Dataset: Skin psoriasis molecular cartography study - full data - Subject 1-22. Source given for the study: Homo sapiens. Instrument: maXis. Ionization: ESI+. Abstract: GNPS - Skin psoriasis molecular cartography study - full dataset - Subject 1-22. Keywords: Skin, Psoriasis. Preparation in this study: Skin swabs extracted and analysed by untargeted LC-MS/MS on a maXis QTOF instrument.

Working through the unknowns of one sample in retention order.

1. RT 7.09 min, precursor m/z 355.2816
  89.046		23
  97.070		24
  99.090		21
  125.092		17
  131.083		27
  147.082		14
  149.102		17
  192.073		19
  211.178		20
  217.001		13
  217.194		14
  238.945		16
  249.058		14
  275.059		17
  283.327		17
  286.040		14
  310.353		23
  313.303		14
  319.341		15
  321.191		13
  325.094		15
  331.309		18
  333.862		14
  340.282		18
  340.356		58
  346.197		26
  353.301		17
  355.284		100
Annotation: Best ion formula, uncertain: C21H39O4+. A better scan would help confirm this. Some main peaks are unassigned, so the spectrum may be mixed.

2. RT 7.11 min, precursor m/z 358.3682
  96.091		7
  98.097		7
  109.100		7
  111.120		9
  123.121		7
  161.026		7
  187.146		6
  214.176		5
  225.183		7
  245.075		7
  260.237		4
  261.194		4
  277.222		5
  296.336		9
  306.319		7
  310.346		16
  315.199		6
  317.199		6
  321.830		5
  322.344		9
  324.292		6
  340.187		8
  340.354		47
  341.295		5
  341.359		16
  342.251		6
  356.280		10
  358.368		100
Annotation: The ion is C22H48NO2+.

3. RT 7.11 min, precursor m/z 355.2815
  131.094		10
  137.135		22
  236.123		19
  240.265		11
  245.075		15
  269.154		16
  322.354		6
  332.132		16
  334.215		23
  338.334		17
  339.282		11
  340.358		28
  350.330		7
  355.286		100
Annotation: Best ion formula, uncertain: C21H39O4+. A better scan would help confirm this. Some main peaks are unassigned, so the spectrum may be mixed.

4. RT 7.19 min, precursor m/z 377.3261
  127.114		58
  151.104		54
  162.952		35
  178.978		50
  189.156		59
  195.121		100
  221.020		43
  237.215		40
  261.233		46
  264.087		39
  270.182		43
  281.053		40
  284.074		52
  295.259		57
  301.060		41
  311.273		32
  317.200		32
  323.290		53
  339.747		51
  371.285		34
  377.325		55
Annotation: The ion is C21H45O5+. A better scan would help confirm this. Some main peaks are unassigned, so the spectrum may be mixed.

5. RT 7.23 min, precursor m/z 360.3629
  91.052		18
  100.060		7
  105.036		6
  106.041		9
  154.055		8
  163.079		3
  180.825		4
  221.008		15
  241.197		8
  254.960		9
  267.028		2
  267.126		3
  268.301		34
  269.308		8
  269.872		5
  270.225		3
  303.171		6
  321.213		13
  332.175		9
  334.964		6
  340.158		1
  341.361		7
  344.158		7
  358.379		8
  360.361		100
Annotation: [M]+ of C25H46N; a weak lead is Cetalkonium, CCCCCCCCCCCCCCCC[N+](C)(C)Cc1ccccc1 or something close to it.

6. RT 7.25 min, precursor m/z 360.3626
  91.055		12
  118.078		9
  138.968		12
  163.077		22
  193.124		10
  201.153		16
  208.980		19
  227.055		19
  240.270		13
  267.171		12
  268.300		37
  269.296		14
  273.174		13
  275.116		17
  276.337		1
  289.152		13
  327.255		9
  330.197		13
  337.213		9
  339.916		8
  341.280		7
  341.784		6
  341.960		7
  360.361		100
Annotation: [M]+ of C25H46N; a weak lead is Cetalkonium, CCCCCCCCCCCCCCCC[N+](C)(C)Cc1ccccc1 or something close to it.

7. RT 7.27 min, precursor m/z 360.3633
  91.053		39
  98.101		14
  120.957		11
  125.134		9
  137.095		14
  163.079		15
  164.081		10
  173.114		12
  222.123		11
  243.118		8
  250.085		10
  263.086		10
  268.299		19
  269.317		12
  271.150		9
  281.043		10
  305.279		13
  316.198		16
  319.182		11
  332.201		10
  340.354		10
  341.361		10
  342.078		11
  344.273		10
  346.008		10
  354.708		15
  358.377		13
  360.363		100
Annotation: Best ion formula, uncertain: C25H46N+. Some main peaks are unassigned, so the spectrum may be mixed.

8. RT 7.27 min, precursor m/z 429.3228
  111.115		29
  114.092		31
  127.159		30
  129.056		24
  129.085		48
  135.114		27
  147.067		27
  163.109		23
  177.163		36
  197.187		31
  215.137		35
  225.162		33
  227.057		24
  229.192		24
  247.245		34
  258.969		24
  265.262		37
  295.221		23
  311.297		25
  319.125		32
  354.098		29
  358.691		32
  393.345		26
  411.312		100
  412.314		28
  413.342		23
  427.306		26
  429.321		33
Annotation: Best ion formula, uncertain: C24H45O6+. A better scan would help confirm this. Some main peaks are unassigned, so the spectrum may be mixed.

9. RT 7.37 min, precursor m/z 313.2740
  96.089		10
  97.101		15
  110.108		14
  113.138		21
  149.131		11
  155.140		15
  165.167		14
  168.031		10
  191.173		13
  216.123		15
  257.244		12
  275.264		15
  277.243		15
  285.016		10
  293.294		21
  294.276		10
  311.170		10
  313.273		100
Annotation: Best ion formula, uncertain: C19H37O3+. A better scan would help confirm this. Some main peaks are unassigned, so the spectrum may be mixed.

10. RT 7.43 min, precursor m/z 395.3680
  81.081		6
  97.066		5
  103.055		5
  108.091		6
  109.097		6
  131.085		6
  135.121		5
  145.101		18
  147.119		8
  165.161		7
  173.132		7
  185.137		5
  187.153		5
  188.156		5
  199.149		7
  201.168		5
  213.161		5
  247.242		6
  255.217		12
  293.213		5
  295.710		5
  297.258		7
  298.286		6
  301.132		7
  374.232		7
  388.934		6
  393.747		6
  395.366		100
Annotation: Best ion formula, uncertain: C29H47+. A better scan would help confirm this.

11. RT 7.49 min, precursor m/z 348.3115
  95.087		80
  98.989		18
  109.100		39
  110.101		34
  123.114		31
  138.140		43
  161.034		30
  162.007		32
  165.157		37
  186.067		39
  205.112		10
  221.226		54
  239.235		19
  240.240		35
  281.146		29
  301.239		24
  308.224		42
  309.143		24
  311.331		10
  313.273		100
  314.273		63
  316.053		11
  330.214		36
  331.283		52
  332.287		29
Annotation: A weak lead: MG 16:0, C19H38O4, [M+NH4]+. Some main peaks are unassigned, so the spectrum may be mixed.

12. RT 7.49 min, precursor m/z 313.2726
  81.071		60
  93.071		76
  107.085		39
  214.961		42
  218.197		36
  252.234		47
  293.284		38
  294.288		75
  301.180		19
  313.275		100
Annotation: Best ion formula, uncertain: C19H37O3+. Possibly formed in the source.

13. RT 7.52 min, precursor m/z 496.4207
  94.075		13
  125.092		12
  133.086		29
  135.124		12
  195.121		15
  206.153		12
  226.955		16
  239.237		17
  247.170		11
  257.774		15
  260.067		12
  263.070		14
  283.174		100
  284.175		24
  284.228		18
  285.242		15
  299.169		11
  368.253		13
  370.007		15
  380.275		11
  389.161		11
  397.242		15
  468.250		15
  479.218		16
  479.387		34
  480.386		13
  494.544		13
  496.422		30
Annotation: Ion C26H58NO7+, likely [M+NH4]+ of C26H54O7; structure open.

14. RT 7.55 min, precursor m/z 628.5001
  89.061		10 [C4H9O2+]
  117.091		5 [C6H13O2+]
  127.154		3
  133.087		28 [C6H13O3+]
  177.112		9 [C8H17O4+]
  193.123		3 [C12H17O2+]
  197.231		5
  221.141		3 [C13H19NO2+•]
  230.935		3
  239.148		3 [C10H23O6+]
  247.208		3
  274.180		3 [C17H24NO2+]
  282.825		3
  284.176		3
  285.282		3
  327.203		3 [C14H31O8+]
  352.271		3 [C17H38NO6+]
  415.250		4 [C18H39O10+]
  437.342		3
  459.213		3
  470.809		4
  498.114		3
  575.350		3
  611.474		21 [C32H67O10+]
  612.478		12
  613.488		3
  626.458		3
  628.500		100 [C32H70NO10+ precursor]
Annotation: [M+NH4]+ of C32H66O10; a weak lead is CCCCCCCCCCCCCCOCCOCCOCCOCCOCCOCCOCCOCCOCCO or something close to it.
Ranked candidates for C32H66O10 [M+NH4]+: CCCCCCCCCCCCCCOCCOCCOCCOCCOCCOCCOCCOCCOCCO 0.51 | something else 0.49

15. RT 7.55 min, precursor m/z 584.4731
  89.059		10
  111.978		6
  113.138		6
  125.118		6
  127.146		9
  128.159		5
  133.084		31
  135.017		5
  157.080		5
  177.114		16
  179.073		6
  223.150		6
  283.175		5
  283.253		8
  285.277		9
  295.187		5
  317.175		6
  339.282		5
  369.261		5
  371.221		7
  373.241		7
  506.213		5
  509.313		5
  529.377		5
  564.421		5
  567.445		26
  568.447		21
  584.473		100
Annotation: Best ion formula, uncertain: C30H66NO9+. A better scan would help confirm this.

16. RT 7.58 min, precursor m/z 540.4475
  87.044		7 [C4H7O2+]
  89.060		20
  95.045		7
  99.117		8 [C7H15+]
  111.124		8
  131.076		10
  133.085		21
  134.088		9
  177.114		21
  197.228		13
  221.141		11
  227.134		8
  241.190		7
  274.147		8
  278.005		7
  286.288		10
  327.202		12 [C14H31O8+]
  328.204		10
  329.304		14
  343.756		7
  355.195		7
  375.325		7
  505.381		7
  523.419		76 [C28H59O8+]
  524.427		37
  534.347		8
  538.352		10
  540.445		100 [C28H62NO8+ precursor]
Annotation: Best ion formula, uncertain: C28H62NO8+. A better scan would help confirm this.

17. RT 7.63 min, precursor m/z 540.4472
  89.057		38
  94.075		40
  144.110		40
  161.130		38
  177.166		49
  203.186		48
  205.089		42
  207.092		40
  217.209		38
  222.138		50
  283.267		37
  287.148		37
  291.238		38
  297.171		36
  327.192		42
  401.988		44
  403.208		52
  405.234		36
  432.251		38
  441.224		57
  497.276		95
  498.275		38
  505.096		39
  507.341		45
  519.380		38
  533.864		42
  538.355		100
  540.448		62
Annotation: Best ion formula, uncertain: C28H62NO8+. A better scan would help confirm this. Some main peaks are unassigned, so the spectrum may be mixed.

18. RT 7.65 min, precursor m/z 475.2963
  113.060		11
  125.101		9
  147.120		10
  162.136		8
  173.083		10
  198.132		9
  208.793		9
  231.173		8 [C16H23O+]
  236.288		9
  251.047		59 [C12H12O4P+]
  283.260		10
  306.872		9
  307.111		100 [C16H20O4P+]
  308.108		15
  309.112		13
  324.807		10
  325.121		9
  363.174		55 [C20H28O4P+]
  386.746		12
  413.265		12
  419.233		66 [C24H36O4P+]
  419.282		10
  420.247		25
  439.272		12
  447.190		8
  469.718		9
  473.321		10
  475.297		41 [C28H44O4P+ precursor]
Annotation: Best ion formula, uncertain: C28H44O4P+.
Ranked candidates for C28H43O4P [M+H]+: CC(C)(C)CC(C)(C)c1ccc(OP(=O)(O)Oc2ccc(C(C)(C)CC(C)(C)C)cc2)cc1 0.06 | bis(2,4-ditert-butylphenyl) hydrogen phosphate, CC(C)(C)c1ccc(OP(=O)(O)Oc2ccc(C(C)(C)C)cc2C(C)(C)C)c(C(C)(C)C)c1 0.06 | something else 0.88

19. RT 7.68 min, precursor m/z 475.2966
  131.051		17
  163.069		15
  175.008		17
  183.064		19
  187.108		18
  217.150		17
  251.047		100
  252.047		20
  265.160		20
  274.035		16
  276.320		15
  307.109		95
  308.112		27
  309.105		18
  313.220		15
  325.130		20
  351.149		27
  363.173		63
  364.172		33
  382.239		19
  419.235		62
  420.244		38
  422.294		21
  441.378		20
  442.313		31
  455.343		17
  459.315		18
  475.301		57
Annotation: Mass differences fit C4H8 to 419.235. Ranked ion formulas (unconfirmed): C27H43N2O3S+ (score 0.12, explains 61%).
